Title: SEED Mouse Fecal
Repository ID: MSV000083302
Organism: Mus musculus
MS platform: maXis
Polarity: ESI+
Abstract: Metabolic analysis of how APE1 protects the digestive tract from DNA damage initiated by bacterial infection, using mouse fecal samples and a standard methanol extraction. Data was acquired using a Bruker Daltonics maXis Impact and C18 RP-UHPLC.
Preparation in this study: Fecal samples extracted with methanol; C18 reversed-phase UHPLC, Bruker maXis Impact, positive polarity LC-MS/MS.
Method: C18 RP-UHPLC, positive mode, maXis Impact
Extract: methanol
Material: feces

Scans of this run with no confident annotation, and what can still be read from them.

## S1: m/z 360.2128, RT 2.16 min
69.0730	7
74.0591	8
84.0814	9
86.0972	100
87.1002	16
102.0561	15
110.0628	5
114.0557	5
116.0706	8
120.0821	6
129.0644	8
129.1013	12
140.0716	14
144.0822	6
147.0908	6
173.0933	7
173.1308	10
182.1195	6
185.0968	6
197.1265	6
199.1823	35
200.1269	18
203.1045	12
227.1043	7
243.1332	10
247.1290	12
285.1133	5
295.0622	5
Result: Best ion formula, uncertain: C16H30N3O6+. Confidence 0.56.
Ranked candidates for C16H29N3O6 [M+H]+: Leu-Leu-Asp, CC(C)CC(N)C(=O)NC(CC(C)C)C(=O)NC(CC(=O)O)C(=O)O (20%); Leu-Ile-Asp, CCC(C)C(NC(=O)C(N)CC(C)C)C(=O)NC(CC(=O)O)C(=O)O (7%); Leu-Asp-Leu, CC(C)CC(N)C(=O)NC(CC(=O)O)C(=O)NC(CC(C)C)C(=O)O (6%); Ile-Ile-Asp, CCC(C)C(N)C(=O)NC(C(=O)NC(CC(=O)O)C(=O)O)C(C)CC (6%); Ile-Leu-Asp, CCC(C)C(N)C(=O)NC(CC(C)C)C(=O)NC(CC(=O)O)C(=O)O (4%); something else (57%)
Peak formulas, by exact mass: m/z 247.1290 C10H19N2O5+; m/z 243.1332 C11H19N2O4+; m/z 227.1043 C10H15N2O4+; m/z 203.1045 C8H15N2O4+; m/z 199.1823 C11H23N2O+; m/z 185.0968 C13H13O+; m/z 182.1195 C10H16NO2+; m/z 173.0933 C7H13N2O3+; m/z 144.0822 C10H10N+; m/z 140.0716 C7H10NO2+; m/z 120.0821 C8H10N+; m/z 116.0706 C5H10NO2+; m/z 114.0557 C5H8NO2+; m/z 102.0561 C4H8NO2+; m/z 86.0972 C5H12N+; m/z 84.0814 C5H10N+

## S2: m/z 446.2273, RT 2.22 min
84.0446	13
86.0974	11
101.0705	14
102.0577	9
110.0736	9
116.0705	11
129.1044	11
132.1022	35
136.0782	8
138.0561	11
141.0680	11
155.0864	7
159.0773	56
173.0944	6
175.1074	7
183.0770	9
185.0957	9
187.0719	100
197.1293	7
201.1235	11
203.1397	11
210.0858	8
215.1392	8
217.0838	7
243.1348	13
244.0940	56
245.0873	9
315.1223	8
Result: Small ions: 155.0864 C12H11+, 138.0561 C7H8NO2+, 116.0705 C5H10NO2+, 101.0705 C4H9N2O+, 86.0974 C5H12N+, 84.0446 C4H6NO+.

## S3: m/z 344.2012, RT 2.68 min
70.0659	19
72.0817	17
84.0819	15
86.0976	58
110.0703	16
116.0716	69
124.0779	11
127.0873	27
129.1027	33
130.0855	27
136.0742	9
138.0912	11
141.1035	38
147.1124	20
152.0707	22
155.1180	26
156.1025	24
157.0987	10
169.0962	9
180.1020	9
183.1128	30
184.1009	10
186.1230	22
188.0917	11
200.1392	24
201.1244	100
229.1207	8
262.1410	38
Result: Small ions: 147.1124 C6H15N2O2+, 141.1035 C7H13N2O+, 116.0716 C5H10NO2+, 86.0976 C5H12N+, 84.0819 C5H10N+, 72.0817 C4H10N+, 70.0659 C4H8N+. Often a marker: 86.0976 (leucine or isoleucine immonium), 84.0819 (lysine or pipecolate immonium), 70.0659 (proline immonium); isomers are possible. Formula candidates: C16H30N3O3S+, score 0.22.

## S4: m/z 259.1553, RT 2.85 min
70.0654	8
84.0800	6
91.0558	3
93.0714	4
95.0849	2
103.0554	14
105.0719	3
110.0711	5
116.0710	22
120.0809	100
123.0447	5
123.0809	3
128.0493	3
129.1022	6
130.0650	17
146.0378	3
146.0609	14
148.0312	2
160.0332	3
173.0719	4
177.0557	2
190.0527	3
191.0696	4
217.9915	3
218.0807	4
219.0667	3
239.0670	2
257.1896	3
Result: Small ions: 130.0650 C9H8N+, 120.0809 C8H10N+, 84.0800 C5H10N+, 70.0654 C4H8N+. Often a marker: 130.0650 (indole methylene), 120.0809 (phenylalanine immonium); isomers are possible. Formula candidates: C14H19N4O+, score 0.34.

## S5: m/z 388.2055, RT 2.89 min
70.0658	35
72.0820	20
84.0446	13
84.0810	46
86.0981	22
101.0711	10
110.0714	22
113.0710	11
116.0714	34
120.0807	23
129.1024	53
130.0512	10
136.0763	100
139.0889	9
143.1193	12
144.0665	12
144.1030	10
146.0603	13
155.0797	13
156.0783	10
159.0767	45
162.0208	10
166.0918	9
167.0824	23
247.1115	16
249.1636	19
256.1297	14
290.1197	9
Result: Small ions: 159.0767 C6H11N2O3+, 144.1030 C7H14NO2+, 144.0665 C6H10NO3+, 143.1193 C7H15N2O+, 130.0512 C5H8NO3+, 120.0807 C8H10N+, 116.0714 C5H10NO2+, 113.0710 C5H9N2O+, 101.0711 C4H9N2O+, 84.0810 C5H10N+, 84.0446 C4H6NO+, 72.0820 C4H10N+, 70.0658 C4H8N+. Often a marker: 120.0807 (phenylalanine immonium), 84.0810 (lysine or pipecolate immonium), 70.0658 (proline immonium); isomers are possible.

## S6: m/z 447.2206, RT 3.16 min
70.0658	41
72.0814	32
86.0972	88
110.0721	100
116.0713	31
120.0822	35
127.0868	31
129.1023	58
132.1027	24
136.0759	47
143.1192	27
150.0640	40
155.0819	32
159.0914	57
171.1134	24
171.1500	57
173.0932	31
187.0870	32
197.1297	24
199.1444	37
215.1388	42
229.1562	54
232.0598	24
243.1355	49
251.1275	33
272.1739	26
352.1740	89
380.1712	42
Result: Small ions: 143.1192 C7H15N2O+, 120.0822 C8H10N+, 116.0713 C5H10NO2+, 86.0972 C5H12N+, 72.0814 C4H10N+, 70.0658 C4H8N+. Often a marker: 120.0822 (phenylalanine immonium), 86.0972 (leucine or isoleucine immonium), 70.0658 (proline immonium); isomers are possible.

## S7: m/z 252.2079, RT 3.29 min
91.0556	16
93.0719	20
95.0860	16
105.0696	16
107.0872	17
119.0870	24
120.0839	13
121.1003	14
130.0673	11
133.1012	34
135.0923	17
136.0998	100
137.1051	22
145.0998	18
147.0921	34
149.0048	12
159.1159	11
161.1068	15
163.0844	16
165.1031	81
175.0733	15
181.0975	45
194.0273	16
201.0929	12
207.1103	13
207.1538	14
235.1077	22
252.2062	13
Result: Small ions: 133.1012 C10H13+, 119.0870 C9H11+, 95.0860 C7H11+, 91.0556 C7H7+. Often a marker: 91.0556 (benzyl or tropylium); isomers are possible.

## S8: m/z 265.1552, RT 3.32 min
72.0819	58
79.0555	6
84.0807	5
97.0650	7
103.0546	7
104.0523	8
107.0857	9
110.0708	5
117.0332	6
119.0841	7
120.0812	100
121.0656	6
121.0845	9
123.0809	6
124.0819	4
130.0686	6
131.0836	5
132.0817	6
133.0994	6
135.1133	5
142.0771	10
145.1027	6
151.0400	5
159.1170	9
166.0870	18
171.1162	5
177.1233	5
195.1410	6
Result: [M+H]+ of C14H20N2O3; a weak lead is Valylphenylalanine, CC(C)C(N)C(=O)NC(Cc1ccccc1)C(=O)O or something close to it. Likely class: Carboxylic acids and derivatives. Confidence 0.60.
Ranked candidates for C14H20N2O3 [M+H]+: Valylphenylalanine, CC(C)C(N)C(=O)NC(Cc1ccccc1)C(=O)O (26%); CC(C)NCC(=O)NC(Cc1ccccc1)C(=O)O (5%); something else (69%)
Peak formulas, by exact mass: m/z 177.1233 C7H17N2O3+ (loss of C7H4); m/z 171.1162 C13H15+ (loss of CH6N2O3); m/z 166.0870 C9H12NO2+ (loss of C5H9NO); m/z 159.1170 C12H15+; m/z 151.0400 C8H7O3+; m/z 145.1027 C11H13+; m/z 135.1133 C5H15N2O2+; m/z 132.0817 C9H10N+; m/z 123.0809 C8H11O+; m/z 121.0656 C8H9O+; m/z 120.0812 C8H10N+; m/z 117.0332 C8H5O+; m/z 107.0857 C8H11+; m/z 103.0546 C8H7+; m/z 97.0650 C6H9O+; m/z 84.0807 C5H10N+; m/z 79.0555 C6H7+; m/z 72.0819 C4H10N+
